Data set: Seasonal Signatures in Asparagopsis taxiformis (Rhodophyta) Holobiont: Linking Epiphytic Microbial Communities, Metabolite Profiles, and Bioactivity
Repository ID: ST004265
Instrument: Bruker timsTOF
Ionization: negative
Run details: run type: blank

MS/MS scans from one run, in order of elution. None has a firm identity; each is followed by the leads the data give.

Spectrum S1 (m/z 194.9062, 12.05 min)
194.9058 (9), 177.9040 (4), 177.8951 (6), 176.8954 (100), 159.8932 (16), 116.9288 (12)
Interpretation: Reads as inorganic or metal-containing ion.

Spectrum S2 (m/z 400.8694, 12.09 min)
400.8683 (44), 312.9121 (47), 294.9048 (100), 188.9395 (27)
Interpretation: Reads as inorganic or metal-containing ion.

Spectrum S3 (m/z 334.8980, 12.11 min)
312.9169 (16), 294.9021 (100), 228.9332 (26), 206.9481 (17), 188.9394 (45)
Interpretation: Reads as inorganic or metal-containing ion.

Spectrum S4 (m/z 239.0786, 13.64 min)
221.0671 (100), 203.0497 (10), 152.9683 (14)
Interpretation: Ion C8H15O8-, likely [M-H]- of C8H16O8; structure open. This scan alone may not settle the call.
Peaks:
- 152.9683: C2HO8- (C6H14 lost)
- 221.0671: C8H13O7- (H2O lost)

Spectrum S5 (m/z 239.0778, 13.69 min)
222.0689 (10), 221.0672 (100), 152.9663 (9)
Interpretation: Ion C8H15O8-, likely [M-H]- of C8H16O8; structure open. This scan alone may not settle the call.
Peaks:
- 221.0672: C8H13O7- (H2O lost)

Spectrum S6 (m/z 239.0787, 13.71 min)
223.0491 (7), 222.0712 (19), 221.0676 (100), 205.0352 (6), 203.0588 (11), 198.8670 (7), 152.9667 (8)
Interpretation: Ion C9H11N4O4-, likely [M-H]- of C9H12N4O4; structure open. This scan alone may not settle the call.
Peaks:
- 221.0676: C9H9N4O3- (H2O lost)
Candidates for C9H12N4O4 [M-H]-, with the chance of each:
- O=c1[nH][nH]c(=O)c2[nH]c(CCC(O)CO)nc12 (in silico) 9%
- CC(CC1(O)C(=NO)CCc2nonc21)=NO 4%
- something else 87%

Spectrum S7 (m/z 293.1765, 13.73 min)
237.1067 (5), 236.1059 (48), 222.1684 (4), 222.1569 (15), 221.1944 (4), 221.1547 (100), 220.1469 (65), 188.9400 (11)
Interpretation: Tentatively CC(C)(C)C1=CC(O)(CCC(=O)O)C=C(C(C)(C)C)C1=O or a related isomer (C17H26O4, [M-H]-).
Peaks:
- 220.1469: C14H20O2-•
- 221.1547: C14H21O2- (C3H4O2 lost)
- 236.1059: C13H16O4-•
Candidates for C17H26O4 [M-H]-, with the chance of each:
- CC(C)(C)C1=CC(O)(CCC(=O)O)C=C(C(C)(C)C)C1=O 33%
- 2-(3,5-ditert-butyl-4-hydroxyphenoxy)propanoic acid, CC(Oc1cc(C(C)(C)C)c(O)c(C(C)(C)C)c1)C(=O)O 10%
- something else 57%

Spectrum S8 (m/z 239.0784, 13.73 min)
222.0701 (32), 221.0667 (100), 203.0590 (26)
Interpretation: Ion C8H15O8-, likely [M-H]- of C8H16O8; structure open. This scan alone may not settle the call.
Peaks:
- 221.0667: C8H13O7- (H2O lost)

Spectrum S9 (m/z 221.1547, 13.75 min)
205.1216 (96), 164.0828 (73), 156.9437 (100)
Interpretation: Ion formula C14H21O2-; adduct and structure open. Possibly formed in the source.

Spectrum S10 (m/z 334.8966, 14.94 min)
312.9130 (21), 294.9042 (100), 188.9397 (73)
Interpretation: Reads as inorganic or metal-containing ion.

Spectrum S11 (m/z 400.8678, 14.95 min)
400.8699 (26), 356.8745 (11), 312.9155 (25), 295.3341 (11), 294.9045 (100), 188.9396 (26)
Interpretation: Reads as inorganic or metal-containing ion.

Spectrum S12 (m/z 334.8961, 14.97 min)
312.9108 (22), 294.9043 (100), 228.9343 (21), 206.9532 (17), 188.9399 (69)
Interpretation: Reads as inorganic or metal-containing ion.
